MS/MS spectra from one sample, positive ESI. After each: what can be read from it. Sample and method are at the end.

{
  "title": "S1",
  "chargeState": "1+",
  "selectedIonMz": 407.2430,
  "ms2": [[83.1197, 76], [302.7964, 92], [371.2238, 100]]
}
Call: Composition C23H35O6+; not identified further. This scan alone may not settle the call. tR 13.6 min. CE 32.

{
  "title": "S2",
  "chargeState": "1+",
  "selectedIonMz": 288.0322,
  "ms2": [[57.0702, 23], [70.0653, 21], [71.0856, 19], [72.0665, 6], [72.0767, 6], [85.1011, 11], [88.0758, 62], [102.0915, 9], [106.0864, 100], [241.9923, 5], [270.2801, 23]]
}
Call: Fragments with one fitting formula: 85.1011 C6H13+, 71.0856 C5H11+, 70.0653 C4H8N+, 57.0702 C4H9+. The spectrum may be mixed. tR 13.6 min. CE 32.

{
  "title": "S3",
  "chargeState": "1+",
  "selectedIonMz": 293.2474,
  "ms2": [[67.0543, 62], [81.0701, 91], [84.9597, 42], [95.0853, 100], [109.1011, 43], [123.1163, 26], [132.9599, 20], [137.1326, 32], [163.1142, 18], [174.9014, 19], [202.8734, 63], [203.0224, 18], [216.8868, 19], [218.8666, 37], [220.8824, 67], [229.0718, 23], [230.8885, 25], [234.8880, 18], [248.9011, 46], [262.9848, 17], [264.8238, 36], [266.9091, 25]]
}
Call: Tentatively the lipid FA 19:3 (C19H32O2, [M+H]+). The spectrum may be mixed. tR 13.6 min. CE 32.

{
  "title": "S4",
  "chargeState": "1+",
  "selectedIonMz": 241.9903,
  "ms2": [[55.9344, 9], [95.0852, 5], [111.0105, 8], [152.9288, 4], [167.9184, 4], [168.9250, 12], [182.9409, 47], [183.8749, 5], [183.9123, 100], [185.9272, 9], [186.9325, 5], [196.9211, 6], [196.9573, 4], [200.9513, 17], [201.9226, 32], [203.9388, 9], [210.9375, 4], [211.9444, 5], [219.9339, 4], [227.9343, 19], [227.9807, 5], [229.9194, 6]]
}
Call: Reads as inorganic or metal-containing ion. The spectrum may be mixed. tR 13.6 min. CE 32.

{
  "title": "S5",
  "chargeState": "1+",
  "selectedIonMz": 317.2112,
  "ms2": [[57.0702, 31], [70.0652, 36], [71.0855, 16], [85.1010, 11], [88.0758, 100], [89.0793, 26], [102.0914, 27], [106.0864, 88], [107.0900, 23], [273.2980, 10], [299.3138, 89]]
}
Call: Fragments with one fitting formula: 106.0864 C4H12NO2+, 102.0914 C5H12NO+, 88.0758 C4H10NO+, 85.1010 C6H13+, 71.0855 C5H11+, 70.0652 C4H8N+, 57.0702 C4H9+. The spectrum may be mixed. tR 13.6 min. CE 32.

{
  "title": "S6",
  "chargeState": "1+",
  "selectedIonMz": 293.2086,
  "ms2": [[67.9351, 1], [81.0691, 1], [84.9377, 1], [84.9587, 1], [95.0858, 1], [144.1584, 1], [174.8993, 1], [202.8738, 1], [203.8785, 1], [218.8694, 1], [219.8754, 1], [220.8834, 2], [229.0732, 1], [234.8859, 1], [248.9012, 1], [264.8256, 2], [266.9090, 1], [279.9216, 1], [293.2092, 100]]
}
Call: Reads as inorganic or metal-containing ion. This scan alone may not settle the call. tR 13.6 min. CE 32.

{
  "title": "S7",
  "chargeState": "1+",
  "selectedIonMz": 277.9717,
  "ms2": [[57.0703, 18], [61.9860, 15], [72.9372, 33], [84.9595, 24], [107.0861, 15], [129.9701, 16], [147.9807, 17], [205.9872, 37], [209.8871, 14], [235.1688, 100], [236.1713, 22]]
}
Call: Reads as inorganic or metal-containing ion. This scan alone may not settle the call. tR 13.6 min. CE 32.

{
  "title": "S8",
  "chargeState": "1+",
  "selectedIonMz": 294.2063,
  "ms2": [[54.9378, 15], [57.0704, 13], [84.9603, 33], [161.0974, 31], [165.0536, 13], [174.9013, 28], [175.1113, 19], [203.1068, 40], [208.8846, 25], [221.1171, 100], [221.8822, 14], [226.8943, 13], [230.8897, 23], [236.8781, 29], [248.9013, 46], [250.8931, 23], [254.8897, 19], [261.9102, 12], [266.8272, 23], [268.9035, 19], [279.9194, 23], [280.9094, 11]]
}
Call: Likely formula C17H24O3 ([M+NH4]+, ion C17H28NO3+). Much of the strong signal is not assigned to this ion. tR 13.6 min. CE 32.

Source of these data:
Sample origin: Homo sapiens
Acquired on: Thermo Q Exactive HF-X Orbitrap
Study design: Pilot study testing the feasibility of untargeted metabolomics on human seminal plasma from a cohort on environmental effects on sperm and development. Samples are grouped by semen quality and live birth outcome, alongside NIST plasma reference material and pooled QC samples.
Birth outcome: Not-live birth
Clinical group: low semen quality
Material: seminal plasma
Sample: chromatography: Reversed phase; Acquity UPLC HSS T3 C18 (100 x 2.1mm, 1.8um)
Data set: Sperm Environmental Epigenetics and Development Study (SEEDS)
